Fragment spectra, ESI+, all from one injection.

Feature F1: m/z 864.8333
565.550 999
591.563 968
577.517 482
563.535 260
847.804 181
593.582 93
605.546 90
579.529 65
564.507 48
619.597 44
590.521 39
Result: Best ion formula, uncertain: C55H110NO5+. This scan alone may not settle the call. tR 11.3 min.

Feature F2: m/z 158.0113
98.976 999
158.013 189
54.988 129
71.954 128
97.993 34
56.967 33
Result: Reads as inorganic or metal-containing ion. Estimated probability 0.80. tR 12.4 min.

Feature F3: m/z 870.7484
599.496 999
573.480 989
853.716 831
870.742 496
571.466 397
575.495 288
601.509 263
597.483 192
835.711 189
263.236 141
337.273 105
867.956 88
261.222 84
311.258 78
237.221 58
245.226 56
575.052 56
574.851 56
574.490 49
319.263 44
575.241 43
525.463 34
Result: The ion is C55H100NO6+. tR 10.0 min.

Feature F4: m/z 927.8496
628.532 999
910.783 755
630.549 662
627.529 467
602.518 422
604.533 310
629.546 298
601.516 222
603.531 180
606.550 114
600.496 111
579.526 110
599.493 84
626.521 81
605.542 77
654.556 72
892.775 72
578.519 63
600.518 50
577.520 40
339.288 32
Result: Best ion formula, uncertain: C59H111N2O5+. Another ion of the same compound would help confirm this. Estimated probability 0.69. tR 10.9 min.
Peak formulas, by exact mass: 577.520 = C37H69O4+; 578.519 = C36H68NO4+; 600.496 = C38H66NO4+; 601.516 = C39H69O4+; 602.518 = C38H68NO4+; 603.531 = C39H71O4+; 604.533 = C38H70NO4+; 606.550 = C38H72NO4+; 628.532 = C40H70NO4+; 629.546 = C41H73O4+; 630.549 = C40H72NO4+

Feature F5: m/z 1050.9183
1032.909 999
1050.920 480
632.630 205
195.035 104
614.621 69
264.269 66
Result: Likely formula C64H123NO9 ([M+H]+, ion C64H124NO9+). tR 10.2 min.

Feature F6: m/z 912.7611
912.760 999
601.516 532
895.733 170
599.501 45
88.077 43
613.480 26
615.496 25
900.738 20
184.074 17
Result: Best ion formula, uncertain: C57H102NO7+. tR 9.8 min.
Peak formulas, by exact mass: 599.501 = C39H67O4+; 601.516 = C39H69O4+; 613.480 = C39H65O5+; 615.496 = C39H67O5+; 895.733 = C57H99O7+ (loss of NH3); 912.760 = C57H102NO7+ (precursor)

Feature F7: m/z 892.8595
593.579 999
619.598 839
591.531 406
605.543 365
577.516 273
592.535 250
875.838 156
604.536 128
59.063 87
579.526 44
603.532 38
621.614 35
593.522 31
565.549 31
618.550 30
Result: The ion is C57H114NO5+. This scan alone may not settle the call. tR 11.6 min.

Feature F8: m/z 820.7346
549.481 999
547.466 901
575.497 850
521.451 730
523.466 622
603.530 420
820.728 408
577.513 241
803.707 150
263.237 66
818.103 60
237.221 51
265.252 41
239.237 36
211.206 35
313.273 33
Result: The ion is C51H98NO6+. This scan alone may not settle the call. Much of the strong signal is not assigned to this ion. tR 10.1 min.

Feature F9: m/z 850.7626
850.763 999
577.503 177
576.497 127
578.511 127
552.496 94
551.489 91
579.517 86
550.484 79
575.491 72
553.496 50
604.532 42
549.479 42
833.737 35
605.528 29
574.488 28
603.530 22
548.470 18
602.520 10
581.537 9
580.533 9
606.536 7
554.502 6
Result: Neutral losses: NH3 to 833.737. No formula scored well. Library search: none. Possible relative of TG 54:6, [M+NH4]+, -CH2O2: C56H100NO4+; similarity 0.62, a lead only. tR 10.2 min.

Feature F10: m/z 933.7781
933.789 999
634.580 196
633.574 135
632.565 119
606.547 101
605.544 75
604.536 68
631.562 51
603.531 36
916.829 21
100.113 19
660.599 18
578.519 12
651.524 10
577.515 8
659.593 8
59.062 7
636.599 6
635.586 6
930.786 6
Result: Best ion formula, uncertain: C61H105O6+. tR 11.5 min.

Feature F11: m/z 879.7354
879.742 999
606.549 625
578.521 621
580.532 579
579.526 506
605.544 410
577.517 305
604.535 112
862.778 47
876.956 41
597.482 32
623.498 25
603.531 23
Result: The ion is C55H100NaO6+. Another ion of the same compound would help confirm this. tR 11.3 min.

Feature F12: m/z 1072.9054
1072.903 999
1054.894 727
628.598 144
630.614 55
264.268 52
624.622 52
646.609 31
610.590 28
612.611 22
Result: The ion is C66H122NO9+. tR 9.8 min.

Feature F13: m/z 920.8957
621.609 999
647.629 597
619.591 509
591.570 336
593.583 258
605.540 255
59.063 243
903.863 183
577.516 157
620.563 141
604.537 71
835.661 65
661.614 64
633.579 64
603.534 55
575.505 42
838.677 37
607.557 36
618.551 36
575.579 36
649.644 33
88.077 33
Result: No formula scored well. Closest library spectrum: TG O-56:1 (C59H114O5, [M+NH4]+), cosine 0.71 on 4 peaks; too weak to name it. tR 11.9 min.

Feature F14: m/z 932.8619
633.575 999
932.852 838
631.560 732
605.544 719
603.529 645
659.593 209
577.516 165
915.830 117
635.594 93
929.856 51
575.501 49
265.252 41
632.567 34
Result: The ion is C59H114NO6+. tR 11.1 min.

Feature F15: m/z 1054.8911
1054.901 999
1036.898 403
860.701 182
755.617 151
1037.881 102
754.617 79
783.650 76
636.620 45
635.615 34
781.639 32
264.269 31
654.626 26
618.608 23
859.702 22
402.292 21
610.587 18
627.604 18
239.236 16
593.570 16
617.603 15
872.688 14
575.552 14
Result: Best ion formula, uncertain: C66H120NO8+. Another ion of the same compound would help confirm this. Estimated probability 0.71. tR 9.8 min.
Peak formulas, by exact mass: 239.236 = C16H31O+; 264.269 = C18H34N+; 627.604 = C43H79O2+; 635.615 = C45H79O+; 636.620 = C45H80O+•; 754.617 = C44H84NO8+; 755.617 = C48H83O6+; 781.639 = C50H85O6+; 783.650 = C50H87O6+; 859.702 = C53H95O8+; 860.701 = C52H94NO8+; 1036.898 = C66H118NO7+ (loss of H2O); 1037.881 = C66H117O8+ (loss of NH3); 1054.901 = C66H120NO8+ (precursor)

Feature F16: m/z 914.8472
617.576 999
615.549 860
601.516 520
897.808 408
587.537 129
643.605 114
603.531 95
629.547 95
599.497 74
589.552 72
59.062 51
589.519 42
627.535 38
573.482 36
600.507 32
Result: The ion is C59H112NO5+. Likely class: Glycerolipids. This scan alone may not settle the call. Estimated probability 0.91. tR 11.0 min.
Peak formulas, by exact mass: 587.537 = C39H71O3+; 589.519 = C38H69O4+; 589.552 = C39H73O3+; 601.516 = C39H69O4+; 603.531 = C39H71O4+; 617.576 = C40H75NO3+•; 629.547 = C41H73O4+; 643.605 = C43H79O3+

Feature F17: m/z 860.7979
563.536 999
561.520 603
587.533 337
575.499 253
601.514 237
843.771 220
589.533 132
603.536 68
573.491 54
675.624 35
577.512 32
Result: The ion is C55H106NO5+. This scan alone may not settle the call. tR 10.9 min.

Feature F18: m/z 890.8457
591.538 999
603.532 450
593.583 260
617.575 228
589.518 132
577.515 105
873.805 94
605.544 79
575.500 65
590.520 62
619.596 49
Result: The ion is C57H112NO5+. Likely class: Glycerolipids. This scan alone may not settle the call. Estimated probability 0.97. tR 11.3 min.
Peak formulas, by exact mass: 577.515 = C37H69O4+; 591.538 = C38H71O4+; 593.583 = C39H77O3+; 617.575 = C40H75NO3+•

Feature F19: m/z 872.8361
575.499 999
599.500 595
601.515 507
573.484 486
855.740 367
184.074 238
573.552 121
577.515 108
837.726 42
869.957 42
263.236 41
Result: Best ion formula, uncertain: C57H110NO4+. Another ion of the same compound would help confirm this. tR 11.3 min.

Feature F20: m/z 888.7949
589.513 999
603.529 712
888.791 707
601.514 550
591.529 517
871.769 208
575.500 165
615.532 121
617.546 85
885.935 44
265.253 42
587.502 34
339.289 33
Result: Best ion formula, uncertain: C56H104NO6+. The selected precursor is its M+2 isotope peak. tR 10.5 min.

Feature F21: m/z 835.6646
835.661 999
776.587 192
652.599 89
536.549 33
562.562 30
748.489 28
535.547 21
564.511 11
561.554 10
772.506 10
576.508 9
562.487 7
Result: Best ion formula, uncertain: C47H93N2NaO6P+. This scan alone may not settle the call. tR 12.2 min.

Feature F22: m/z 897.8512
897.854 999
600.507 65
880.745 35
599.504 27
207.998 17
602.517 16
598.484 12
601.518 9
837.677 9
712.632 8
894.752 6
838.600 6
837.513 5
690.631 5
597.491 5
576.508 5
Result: Best ion formula, uncertain: C55H113N2O6+. Another ion of the same compound would help confirm this. tR 12.4 min.

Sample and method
Sample origin: Mus musculus
Sample metadata: method: QTOF positive mode; material: sciatic nerve; genotype: db/+ heterozygote; time: 36 weeks of age; treatment: high-fat diet (54% kcal lard); strain: BL6 (C57BL/6J)
Data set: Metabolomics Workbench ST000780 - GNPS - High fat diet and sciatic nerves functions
